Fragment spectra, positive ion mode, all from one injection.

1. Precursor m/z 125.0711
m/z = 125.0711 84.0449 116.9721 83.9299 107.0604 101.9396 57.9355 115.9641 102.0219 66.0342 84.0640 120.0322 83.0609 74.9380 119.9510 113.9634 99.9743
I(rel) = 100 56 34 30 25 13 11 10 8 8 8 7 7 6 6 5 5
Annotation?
Composition C6H9N2O+; not identified further. Eluted at 14.6 min.

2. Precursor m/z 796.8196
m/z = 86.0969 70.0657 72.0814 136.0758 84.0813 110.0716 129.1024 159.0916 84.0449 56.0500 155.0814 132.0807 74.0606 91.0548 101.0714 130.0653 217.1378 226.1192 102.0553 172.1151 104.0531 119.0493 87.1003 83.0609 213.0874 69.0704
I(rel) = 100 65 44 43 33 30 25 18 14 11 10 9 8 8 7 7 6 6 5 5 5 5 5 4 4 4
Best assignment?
Low-mass fragments fit 159.0916 C10H11N2+, 155.0814 C7H11N2O2+, 136.0758 C8H10NO+, 132.0807 C9H10N+, 130.0653 C9H8N+, 129.1024 C6H13N2O+, 110.0716 C5H8N3+, 102.0553 C4H8NO2+, 101.0714 C4H9N2O+, 91.0548 C7H7+, 86.0969 C5H12N+, 84.0813 C5H10N+, 84.0449 C4H6NO+, 74.0606 C3H8NO+, 72.0814 C4H10N+, 70.0657 C4H8N+, 56.0500 C3H6N+. Eluted at 15.1 min.

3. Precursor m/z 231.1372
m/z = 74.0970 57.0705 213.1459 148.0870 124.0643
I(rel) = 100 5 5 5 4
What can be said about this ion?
Low-mass fragments fit 74.0970 C4H12N+, 57.0705 C4H9+. Formula candidates: C10H20ClN4+ (64% of fragment height). Eluted at 14.7 min.

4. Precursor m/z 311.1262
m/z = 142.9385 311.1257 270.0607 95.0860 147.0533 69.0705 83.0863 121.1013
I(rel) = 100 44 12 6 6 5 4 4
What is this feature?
Low-mass fragments fit 95.0860 C7H11+, 69.0705 C5H9+. Eluted at 14.5 min.

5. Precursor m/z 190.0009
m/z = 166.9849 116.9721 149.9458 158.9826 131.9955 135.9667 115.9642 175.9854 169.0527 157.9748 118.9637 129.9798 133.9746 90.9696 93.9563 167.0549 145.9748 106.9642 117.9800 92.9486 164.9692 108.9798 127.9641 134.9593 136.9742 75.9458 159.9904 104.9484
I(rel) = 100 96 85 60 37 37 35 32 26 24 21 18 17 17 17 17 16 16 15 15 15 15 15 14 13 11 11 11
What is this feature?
Likely inorganic or metal-containing ion. Estimated probability 0.80. Eluted at 14.6 min.

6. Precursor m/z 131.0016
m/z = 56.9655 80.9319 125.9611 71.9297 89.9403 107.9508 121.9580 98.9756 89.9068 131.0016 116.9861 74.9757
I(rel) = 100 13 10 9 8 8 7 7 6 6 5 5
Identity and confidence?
Likely inorganic or metal-containing ion. Estimated probability 0.80. Eluted at 14.8 min.

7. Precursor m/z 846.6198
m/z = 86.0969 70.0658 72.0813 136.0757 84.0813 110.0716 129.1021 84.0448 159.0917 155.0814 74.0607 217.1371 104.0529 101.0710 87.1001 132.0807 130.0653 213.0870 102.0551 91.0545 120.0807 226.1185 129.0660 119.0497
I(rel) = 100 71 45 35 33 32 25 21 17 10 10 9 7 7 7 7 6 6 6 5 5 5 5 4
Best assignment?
Low-mass fragments fit 159.0917 C10H11N2+, 136.0757 C8H10NO+, 132.0807 C9H10N+, 130.0653 C9H8N+, 129.1021 C6H13N2O+, 110.0716 C5H8N3+, 102.0551 C4H8NO2+, 101.0710 C4H9N2O+, 86.0969 C5H12N+, 84.0813 C5H10N+, 84.0448 C4H6NO+, 74.0607 C3H8NO+, 72.0813 C4H10N+, 70.0658 C4H8N+. Eluted at 14.7 min.

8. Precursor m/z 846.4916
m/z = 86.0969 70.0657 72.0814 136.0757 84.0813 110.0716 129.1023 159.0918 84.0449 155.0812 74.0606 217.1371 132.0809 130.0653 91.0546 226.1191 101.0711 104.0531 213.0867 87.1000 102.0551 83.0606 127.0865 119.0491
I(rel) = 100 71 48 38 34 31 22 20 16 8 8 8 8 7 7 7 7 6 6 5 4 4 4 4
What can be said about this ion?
Low-mass fragments fit 159.0918 C10H11N2+, 136.0757 C8H10NO+, 132.0809 C9H10N+, 130.0653 C9H8N+, 129.1023 C6H13N2O+, 110.0716 C5H8N3+, 101.0711 C4H9N2O+, 91.0546 C7H7+, 86.0969 C5H12N+, 84.0813 C5H10N+, 84.0449 C4H6NO+, 74.0606 C3H8NO+, 72.0814 C4H10N+, 70.0657 C4H8N+. Eluted at 15.0 min.

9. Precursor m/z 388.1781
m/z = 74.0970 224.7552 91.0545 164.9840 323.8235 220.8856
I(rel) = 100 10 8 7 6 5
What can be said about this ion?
Low-mass fragments fit 91.0545 C7H7+, 74.0970 C4H12N+. Eluted at 14.8 min.

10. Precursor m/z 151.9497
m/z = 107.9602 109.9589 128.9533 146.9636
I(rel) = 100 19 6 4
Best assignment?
Likely inorganic or metal-containing ion. Estimated probability 0.80. Eluted at 14.7 min.

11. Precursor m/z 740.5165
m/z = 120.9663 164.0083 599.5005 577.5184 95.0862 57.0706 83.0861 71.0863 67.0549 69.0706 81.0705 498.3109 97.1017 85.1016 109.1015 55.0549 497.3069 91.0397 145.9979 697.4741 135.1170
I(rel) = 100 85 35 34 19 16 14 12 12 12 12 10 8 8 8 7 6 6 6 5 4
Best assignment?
Tentative composition C39H76NNaO8P+. Class: Glycerophospholipids. Estimated probability 0.88. Eluted at 14.5 min.
Fragment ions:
577.5184: C35H70NaO4+
164.0083: C2H8NNaO4P+
145.9979: C2H6NNaO3P+
135.1170: C10H15+
109.1015: C8H13+
97.1017: C7H13+
95.0862: C7H11+
91.0397: C3H7O3+
85.1016: C6H13+
83.0861: C6H11+
81.0705: C6H9+
71.0863: C5H11+
69.0706: C5H9+
67.0549: C5H7+
57.0706: C4H9+
55.0549: C4H7+

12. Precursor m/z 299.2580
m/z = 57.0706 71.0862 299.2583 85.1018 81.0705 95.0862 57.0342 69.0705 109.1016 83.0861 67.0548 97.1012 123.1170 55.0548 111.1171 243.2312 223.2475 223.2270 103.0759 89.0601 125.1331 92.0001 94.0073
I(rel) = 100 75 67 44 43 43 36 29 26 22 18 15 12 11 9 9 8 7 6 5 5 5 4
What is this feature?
A weak lead: MG 15:0, C18H36O4, [M+H-H2O]+. Estimated probability 0.52. Eluted at 14.4 min.
Fragment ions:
299.2583: C18H35O3+ precursor
125.1331: C9H17+
123.1170: C9H15+
111.1171: C8H15+
109.1016: C8H13+
103.0759: C5H11O2+
97.1012: C7H13+
95.0862: C7H11+
85.1018: C6H13+
83.0861: C6H11+
81.0705: C6H9+
71.0862: C5H11+
69.0705: C5H9+
67.0548: C5H7+
57.0706: C4H9+
57.0342: C3H5O+
55.0548: C4H7+

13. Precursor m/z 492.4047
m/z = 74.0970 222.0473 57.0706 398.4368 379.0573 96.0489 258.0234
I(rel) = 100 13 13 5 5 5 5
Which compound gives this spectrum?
Composition C30H54NO4+; not identified further. A better scan would help confirm this. Estimated probability 0.90. Eluted at 14.3 min.
Fragment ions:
57.0706: C4H9+

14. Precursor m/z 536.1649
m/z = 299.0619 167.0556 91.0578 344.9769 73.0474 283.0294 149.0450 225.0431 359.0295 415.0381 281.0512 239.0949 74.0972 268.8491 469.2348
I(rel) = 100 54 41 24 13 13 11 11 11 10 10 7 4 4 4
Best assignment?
Likely siloxane background ion. Estimated probability 0.95. Eluted at 14.2 min.

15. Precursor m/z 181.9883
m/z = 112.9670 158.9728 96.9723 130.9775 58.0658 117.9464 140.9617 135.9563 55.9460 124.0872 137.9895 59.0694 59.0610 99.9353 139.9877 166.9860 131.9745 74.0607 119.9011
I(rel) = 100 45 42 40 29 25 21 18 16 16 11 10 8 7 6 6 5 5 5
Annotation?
Likely inorganic or metal-containing ion. Estimated probability 0.80. Eluted at 14.6 min.

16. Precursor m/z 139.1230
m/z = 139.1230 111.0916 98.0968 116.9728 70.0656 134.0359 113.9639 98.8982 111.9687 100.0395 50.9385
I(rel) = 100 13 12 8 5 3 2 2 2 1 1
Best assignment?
Tentative composition C8H15N2+. This spectrum alone may not be enough to confirm it. Estimated probability 0.83. Eluted at 14.9 min.
Fragment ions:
139.1230: C8H15N2+ precursor
111.0916: C6H11N2+ (loss of C2H4)
98.0968: C6H12N+ (loss of C2H3N)
70.0656: C4H8N+ (loss of C4H7N)

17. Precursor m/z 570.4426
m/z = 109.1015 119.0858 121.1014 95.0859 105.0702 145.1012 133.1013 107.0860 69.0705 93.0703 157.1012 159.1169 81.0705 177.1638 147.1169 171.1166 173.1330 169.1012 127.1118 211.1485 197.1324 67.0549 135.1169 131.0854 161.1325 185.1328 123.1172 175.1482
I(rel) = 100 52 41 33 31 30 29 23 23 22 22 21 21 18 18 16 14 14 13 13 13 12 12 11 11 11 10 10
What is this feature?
Low-mass fragments fit 173.1330 C13H17+, 169.1012 C13H13+, 161.1325 C12H17+, 159.1169 C12H15+, 157.1012 C12H13+, 147.1169 C11H15+, 145.1012 C11H13+, 135.1169 C10H15+, 133.1013 C10H13+, 131.0854 C10H11+, 127.1118 C8H15O+, 123.1172 C9H15+, 121.1014 C9H13+, 119.0858 C9H11+, 109.1015 C8H13+, 107.0860 C8H11+, 105.0702 C8H9+, 95.0859 C7H11+, 93.0703 C7H9+, 81.0705 C6H9+. Eluted at 14.3 min.

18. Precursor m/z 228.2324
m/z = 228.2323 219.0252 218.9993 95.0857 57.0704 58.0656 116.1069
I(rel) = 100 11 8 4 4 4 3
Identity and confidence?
Tentative composition C14H30NO+. This spectrum alone may not be enough to confirm it. Eluted at 14.2 min.

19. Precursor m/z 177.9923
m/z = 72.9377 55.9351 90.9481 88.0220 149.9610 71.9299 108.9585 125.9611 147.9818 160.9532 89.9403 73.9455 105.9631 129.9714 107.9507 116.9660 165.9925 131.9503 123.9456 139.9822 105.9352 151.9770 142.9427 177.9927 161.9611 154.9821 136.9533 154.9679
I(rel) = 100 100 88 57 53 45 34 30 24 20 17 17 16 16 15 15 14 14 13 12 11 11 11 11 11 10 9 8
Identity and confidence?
Likely inorganic or metal-containing ion. Estimated probability 0.80. Eluted at 15.0 min.

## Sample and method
Organism: Synechococcus elongatus
Instrument: Q Exactive HF
Preparation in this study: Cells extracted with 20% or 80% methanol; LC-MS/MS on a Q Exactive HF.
Strain: PCC 7942
Genotype: wild type
Extract: 80% methanol
Dataset: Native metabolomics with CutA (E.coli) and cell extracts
